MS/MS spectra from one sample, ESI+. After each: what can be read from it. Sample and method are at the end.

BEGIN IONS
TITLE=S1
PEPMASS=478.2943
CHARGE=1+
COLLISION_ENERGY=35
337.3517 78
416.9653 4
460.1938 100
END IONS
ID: Ion formula probably C23H45NO7P+. This scan alone may not settle the call. Much of the strong signal is not assigned to this ion. It comes off at 37.9 min.

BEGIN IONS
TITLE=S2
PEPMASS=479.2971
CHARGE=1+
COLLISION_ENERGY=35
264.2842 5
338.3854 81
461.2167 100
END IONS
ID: Ion formula probably C23H45NO7P+. What was isolated is the M+1 isotope of that ion. It comes off at 37.9 min.

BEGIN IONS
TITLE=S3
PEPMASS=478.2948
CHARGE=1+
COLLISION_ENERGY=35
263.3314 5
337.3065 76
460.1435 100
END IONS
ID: Ion formula probably C23H45NO7P+. This scan alone may not settle the call. Much of the strong signal is not assigned to this ion. It comes off at 37.9 min.

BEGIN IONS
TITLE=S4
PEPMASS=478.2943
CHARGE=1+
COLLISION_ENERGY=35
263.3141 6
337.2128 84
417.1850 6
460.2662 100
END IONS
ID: Ion formula probably C23H45NO7P+. This scan alone may not settle the call. Much of the strong signal is not assigned to this ion. It comes off at 38.0 min.

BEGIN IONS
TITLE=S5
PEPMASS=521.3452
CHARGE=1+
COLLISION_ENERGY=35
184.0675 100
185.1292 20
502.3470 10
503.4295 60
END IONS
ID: Ion formula probably C26H51NO7P+. What was isolated is the M+1 isotope of that ion. It comes off at 38.7 min.

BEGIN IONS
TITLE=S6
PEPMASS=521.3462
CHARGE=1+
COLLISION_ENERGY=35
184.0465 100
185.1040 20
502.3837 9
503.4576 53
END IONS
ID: Ion formula probably C26H51NO7P+. What was isolated is the M+1 isotope of that ion. It comes off at 38.8 min.

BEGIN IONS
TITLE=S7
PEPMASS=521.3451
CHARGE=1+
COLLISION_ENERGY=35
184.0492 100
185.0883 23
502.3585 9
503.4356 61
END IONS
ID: Ion formula probably C26H51NO7P+. What was isolated is the M+1 isotope of that ion. Estimated probability 0.69. It comes off at 38.8 min.

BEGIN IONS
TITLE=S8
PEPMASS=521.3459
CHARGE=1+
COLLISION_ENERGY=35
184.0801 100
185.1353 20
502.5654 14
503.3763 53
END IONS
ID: Ion formula probably C26H51NO7P+. What was isolated is the M+1 isotope of that ion. It comes off at 38.8 min.

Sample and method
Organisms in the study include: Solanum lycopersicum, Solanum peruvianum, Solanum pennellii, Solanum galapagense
Mass spectrometer: LTQ-FT (Thermo Fisher Scientific)
Run details: cultivar: LA0716; organism: Solanum pennellii; tissue: fruit
Title: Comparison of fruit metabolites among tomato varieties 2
